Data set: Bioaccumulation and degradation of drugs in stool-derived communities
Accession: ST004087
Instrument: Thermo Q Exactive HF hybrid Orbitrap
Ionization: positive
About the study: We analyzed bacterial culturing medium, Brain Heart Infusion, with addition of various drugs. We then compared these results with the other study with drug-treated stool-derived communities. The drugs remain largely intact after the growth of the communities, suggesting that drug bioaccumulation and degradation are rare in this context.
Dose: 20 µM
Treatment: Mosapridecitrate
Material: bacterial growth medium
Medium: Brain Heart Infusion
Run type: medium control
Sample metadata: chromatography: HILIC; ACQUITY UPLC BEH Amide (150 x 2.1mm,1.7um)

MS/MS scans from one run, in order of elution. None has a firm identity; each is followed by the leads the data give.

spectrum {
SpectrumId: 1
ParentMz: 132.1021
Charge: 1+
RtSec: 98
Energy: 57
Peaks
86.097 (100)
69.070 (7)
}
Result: [M+H]+ of C6H13NO2; probably Leucine, CC(C)CC(N)C(=O)O or a near isomer. Likely class: Carboxylic acids and derivatives.
Chance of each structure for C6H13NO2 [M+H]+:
Leucine, CC(C)CC(N)C(=O)O (41%)
none of these (59%)
Fragment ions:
69.070 C5H9+ (loss of CH5NO2)
86.097 C5H12N+ (loss of CH2O2)

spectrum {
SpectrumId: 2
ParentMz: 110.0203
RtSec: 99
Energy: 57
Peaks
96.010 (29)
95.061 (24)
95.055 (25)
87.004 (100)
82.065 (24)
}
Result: Likely magnesium adduct ion: MgC2H4N3O+. This scan alone may not settle the call.

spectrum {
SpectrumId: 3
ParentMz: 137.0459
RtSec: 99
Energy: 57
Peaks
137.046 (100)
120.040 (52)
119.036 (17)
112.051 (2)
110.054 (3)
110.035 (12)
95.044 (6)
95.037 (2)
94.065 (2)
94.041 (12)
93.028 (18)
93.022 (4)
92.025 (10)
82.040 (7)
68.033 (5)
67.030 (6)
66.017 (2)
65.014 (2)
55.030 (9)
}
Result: Likely formula C5H4N4O ([M+H]+, ion C5H5N4O+). The spectrum may be mixed.

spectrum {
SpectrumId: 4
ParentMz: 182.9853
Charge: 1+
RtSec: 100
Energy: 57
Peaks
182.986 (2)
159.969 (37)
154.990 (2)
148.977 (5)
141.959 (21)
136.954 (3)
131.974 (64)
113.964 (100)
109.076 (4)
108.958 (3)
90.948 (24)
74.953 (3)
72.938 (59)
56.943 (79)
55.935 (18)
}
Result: Likely inorganic or metal-containing ion.

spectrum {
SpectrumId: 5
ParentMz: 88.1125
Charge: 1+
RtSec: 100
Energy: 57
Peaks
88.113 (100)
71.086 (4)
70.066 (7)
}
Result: Ion formula C5H14N+; adduct and structure open.

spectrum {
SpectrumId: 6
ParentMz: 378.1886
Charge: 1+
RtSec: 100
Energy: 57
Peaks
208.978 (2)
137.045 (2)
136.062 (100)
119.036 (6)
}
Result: Ion formula probably C18H29NNaO6+. Another ion of the same compound would help confirm this. Much of the strong signal is not assigned to this ion.

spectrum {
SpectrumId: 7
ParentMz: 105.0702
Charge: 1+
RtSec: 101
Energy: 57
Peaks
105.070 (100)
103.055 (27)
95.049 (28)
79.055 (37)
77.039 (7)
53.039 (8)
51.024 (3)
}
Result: Ion formula C8H9+; adduct and structure open.

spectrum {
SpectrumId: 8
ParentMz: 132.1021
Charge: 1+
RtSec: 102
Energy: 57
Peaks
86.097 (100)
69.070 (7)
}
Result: Likely formula C6H13NO2 ([M+H]+, ion C6H14NO2+).
Chance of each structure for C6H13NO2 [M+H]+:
Leucine, CC(C)CC(N)C(=O)O (34%)
Norleucine, CCCCC(N)C(=O)O (7%)
Isoleucine, CCC(C)C(N)C(=O)O (4%)
none of these (55%)
Fragment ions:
69.070 C5H9+ (loss of CH5NO2)
86.097 C5H12N+ (loss of CH2O2)

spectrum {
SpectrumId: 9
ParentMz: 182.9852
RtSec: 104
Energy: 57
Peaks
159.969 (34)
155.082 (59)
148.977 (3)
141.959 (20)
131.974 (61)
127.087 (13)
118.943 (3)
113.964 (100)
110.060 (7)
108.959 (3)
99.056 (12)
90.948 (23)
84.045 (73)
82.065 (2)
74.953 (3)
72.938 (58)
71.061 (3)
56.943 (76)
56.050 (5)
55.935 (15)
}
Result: Likely inorganic or metal-containing ion.

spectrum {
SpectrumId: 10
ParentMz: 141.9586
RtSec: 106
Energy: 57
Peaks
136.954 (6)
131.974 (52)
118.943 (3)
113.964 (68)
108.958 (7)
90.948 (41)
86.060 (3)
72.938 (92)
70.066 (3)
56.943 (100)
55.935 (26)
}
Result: Likely inorganic or metal-containing ion.

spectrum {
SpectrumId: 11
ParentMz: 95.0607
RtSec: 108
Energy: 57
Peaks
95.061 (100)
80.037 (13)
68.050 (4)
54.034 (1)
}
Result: Likely formula C5H6N2 ([M+H]+, ion C5H7N2+).
Chance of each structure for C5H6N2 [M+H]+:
2-methylpyrazine, Cc1cnccn1 (30%)
none of these (70%)
Fragment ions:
54.034 C3H4N+ (loss of C2H3N)
68.050 C4H6N+ (loss of HCN)
80.037 C4H4N2+•
95.061 C5H7N2+ (precursor)

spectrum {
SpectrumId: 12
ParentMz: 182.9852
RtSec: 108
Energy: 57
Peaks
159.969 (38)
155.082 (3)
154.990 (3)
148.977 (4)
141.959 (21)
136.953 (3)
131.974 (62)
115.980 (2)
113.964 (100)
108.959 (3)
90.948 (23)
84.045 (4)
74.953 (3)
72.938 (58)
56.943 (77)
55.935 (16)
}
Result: Likely inorganic or metal-containing ion.

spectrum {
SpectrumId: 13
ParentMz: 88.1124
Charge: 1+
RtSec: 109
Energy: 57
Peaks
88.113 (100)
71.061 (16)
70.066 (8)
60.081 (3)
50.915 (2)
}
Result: Ion formula C5H14N+; adduct and structure open. This scan alone may not settle the call.

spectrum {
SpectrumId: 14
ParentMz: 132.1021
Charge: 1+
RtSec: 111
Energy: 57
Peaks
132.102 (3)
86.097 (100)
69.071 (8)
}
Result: Likely formula C6H13NO2 ([M+H]+, ion C6H14NO2+). Likely class: Carboxylic acids and derivatives.
Chance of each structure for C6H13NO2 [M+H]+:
Leucine, CC(C)CC(N)C(=O)O (34%)
Isoleucine, CCC(C)C(N)C(=O)O (9%)
Norleucine, CCCCC(N)C(=O)O (3%)
none of these (54%)
Fragment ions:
69.071 C5H9+ (loss of CH5NO2)
86.097 C5H12N+ (loss of CH2O2)
132.102 C6H14NO2+ (precursor)

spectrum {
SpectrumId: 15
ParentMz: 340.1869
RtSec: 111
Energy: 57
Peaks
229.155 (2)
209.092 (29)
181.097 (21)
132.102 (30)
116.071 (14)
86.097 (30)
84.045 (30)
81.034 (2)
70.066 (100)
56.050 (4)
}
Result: [M+H]+ of C16H25N3O5; a weak lead is CCC(C)C(NC(=O)C1CCC(=O)N1)C(=O)N1CCCC1C(=O)O or something close to it.
Chance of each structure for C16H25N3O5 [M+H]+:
CCC(C)C(NC(=O)C1CCC(=O)N1)C(=O)N1CCCC1C(=O)O (6%)
CC(C)CC(NC(=O)C1CCCN1C(=O)C1CCC(=O)N1)C(=O)O (in silico) (3%)
CCC(C)C(NC(=O)C1CCCN1C(=O)C1CCC(=O)N1)C(=O)O (in silico) (3%)
none of these (88%)
Fragment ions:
70.066 C4H8N+
84.045 C4H6NO+
86.097 C5H12N+
116.071 C5H10NO2+
132.102 C6H14NO2+
181.097 C9H13N2O2+
209.092 C10H13N2O3+

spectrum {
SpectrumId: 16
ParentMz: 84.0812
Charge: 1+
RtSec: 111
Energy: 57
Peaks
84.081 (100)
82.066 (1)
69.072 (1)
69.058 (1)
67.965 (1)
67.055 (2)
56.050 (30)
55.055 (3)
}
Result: Losses from the precursor: C2H4 to 56.050. By mass alone: 67.055 C5H7+, 56.050 C3H6N+.
